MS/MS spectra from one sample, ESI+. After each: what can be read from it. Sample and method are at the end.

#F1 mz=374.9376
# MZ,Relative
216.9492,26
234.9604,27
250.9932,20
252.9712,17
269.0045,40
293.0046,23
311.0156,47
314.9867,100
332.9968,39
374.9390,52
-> Likely inorganic or metal-containing ion. tR 13.6 min.

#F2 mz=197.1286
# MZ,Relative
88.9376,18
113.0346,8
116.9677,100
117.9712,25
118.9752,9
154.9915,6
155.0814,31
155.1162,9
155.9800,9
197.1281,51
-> Tentative composition C10H17N2O2+. The call may need more than this one scan. tR 11.8 min.

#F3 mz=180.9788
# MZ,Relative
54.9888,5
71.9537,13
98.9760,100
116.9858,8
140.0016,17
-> Likely inorganic or metal-containing ion. tR 13.2 min.

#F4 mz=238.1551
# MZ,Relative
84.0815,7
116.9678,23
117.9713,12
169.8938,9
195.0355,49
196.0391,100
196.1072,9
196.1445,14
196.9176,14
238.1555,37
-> Mass differences fit C2H2O to 196.1445. Small ions: 84.0815 C5H10N+. Formula: undetermined. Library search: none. tR 13.5 min.

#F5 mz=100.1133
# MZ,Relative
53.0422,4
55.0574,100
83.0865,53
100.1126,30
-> Mass differences fit NH3 to 83.0865. Small ions: 83.0865 C6H11+. Formula: undetermined. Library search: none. tR 13.7 min.

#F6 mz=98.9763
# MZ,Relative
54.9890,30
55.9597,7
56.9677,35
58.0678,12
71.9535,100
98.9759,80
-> Likely inorganic or metal-containing ion. tR 13.2 min.

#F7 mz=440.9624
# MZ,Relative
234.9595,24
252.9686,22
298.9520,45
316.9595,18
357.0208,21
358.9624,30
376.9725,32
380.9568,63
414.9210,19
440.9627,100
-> Likely inorganic or metal-containing ion. tR 13.6 min.

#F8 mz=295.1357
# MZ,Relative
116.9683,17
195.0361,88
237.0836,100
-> Candidate ion formulas, none certain: C17H16FN4+ (71% of fragment height). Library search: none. tR 11.3 min.

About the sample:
Sample origin: Mus musculus
Sample: material: plasma; time: 10.4 months of age; treatment: control diet (maternal); method: QTOF positive mode
Data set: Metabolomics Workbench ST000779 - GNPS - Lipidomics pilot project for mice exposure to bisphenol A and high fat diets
Keywords: Metabolomics Workbench, ST000779, MS analysis
MassIVE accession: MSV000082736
